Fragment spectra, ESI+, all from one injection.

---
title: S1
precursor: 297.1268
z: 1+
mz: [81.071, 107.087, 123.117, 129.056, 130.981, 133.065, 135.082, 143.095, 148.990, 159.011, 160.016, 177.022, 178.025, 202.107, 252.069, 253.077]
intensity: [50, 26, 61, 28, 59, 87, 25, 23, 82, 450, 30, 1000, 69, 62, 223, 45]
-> Neutral losses: C2H7N to 252.069. By mass alone: 81.071 C6H9+. No confident formula. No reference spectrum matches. Retention 2.6 min.

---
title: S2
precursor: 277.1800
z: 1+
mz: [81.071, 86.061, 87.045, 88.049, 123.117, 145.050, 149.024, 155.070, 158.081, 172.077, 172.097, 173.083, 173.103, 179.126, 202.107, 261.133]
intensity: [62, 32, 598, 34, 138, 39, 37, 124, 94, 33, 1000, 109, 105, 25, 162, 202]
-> Best ion formula, uncertain: C17H25O3+. This spectrum alone may not be enough to confirm it. Some main peaks are unassigned, so the spectrum may be mixed. Retention 2.6 min.

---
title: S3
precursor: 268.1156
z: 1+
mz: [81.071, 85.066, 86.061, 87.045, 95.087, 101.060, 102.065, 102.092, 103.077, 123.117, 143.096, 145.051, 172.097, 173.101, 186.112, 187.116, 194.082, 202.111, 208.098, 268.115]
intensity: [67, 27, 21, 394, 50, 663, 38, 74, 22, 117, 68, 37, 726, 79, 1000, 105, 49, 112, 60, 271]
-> Ion C11H19NNaO5+, likely [M+Na]+ of C11H19NO5; structure open. Class: Carboxylic acids and derivatives. This ion alone may not settle the call. Retention 2.6 min.
Assigned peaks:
268.115: C11H19NNaO5+ precursor
208.098: C11H14NO3+ (loss of H5NaO2)
194.082: C10H12NO3+ (loss of CH7NaO2)
186.112: C9H16NO3+ (loss of C2H3NaO2)
172.097: C8H14NO3+ (loss of C3H5NaO2)
102.092: C5H12NO+
101.060: C5H9O2+
87.045: C4H7O2+

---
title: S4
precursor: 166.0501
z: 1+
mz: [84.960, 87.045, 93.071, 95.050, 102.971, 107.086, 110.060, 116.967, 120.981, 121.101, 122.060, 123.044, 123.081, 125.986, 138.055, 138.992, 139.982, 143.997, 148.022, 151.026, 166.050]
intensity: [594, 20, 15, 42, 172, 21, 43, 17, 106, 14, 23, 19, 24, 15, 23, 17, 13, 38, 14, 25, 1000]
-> Reads as calcium adduct ion (CaC2H12N3O3+). Retention 2.6 min.

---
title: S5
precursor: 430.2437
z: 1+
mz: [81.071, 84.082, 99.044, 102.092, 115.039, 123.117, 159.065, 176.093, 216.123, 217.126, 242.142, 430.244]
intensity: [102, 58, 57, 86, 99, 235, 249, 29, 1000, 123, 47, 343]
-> [M+H]+ of C21H35NO8, probably COC(=O)CCC(=O)OCCN1C(C)(C)CC(OC(=O)CCC(=O)OC)CC1(C)C. Class: Carboxylic acids and derivatives. Retention 2.6 min.
Chance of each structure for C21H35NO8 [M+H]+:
78% COC(=O)CCC(=O)OCCN1C(C)(C)CC(OC(=O)CCC(=O)OC)CC1(C)C
22% other
Assigned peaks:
430.244: C21H36NO8+ precursor
216.123: C10H18NO4+
159.065: C7H11O4+ (piece *CCOC(=O)CCC(=O)OC)
115.039: C5H7O3+ (piece *C(=O)CCC(=O)OC)
102.092: C5H12NO+
99.044: C5H7O2+
81.071: C6H9+

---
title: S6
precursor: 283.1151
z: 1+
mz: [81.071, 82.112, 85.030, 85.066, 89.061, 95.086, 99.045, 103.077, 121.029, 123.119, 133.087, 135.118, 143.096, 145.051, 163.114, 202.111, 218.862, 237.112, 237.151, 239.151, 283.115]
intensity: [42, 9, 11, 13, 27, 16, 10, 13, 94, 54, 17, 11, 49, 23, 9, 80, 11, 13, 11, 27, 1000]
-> Composition C12H20NaO6+; not identified further. This ion alone may not settle the call. Retention 2.6 min.

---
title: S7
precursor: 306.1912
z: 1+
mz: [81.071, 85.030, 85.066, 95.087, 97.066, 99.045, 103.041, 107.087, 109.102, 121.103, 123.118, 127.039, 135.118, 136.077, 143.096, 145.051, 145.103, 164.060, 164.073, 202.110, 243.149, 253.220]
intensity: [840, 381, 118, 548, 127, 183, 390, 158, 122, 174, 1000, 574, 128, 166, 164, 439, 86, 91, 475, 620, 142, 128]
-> Best ion formula, uncertain: C14H28NO6+. This scan alone may not settle the call. Retention 2.6 min.

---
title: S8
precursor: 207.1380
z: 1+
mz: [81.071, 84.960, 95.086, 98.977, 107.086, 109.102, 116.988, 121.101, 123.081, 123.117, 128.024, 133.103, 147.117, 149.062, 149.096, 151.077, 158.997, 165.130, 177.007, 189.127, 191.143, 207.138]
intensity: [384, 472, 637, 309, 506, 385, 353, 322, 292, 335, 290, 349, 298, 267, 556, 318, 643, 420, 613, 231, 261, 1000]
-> Composition C13H19O2+; not identified further. Retention 2.6 min.

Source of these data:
Organism: Zea mays
Mass spectrometer: Q-Exactive
Study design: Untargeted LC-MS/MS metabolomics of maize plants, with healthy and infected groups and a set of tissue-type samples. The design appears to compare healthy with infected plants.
Health: healthy
Method: Q-Exactive LC-MS/MS
Data set: 3D-Maize I
MassIVE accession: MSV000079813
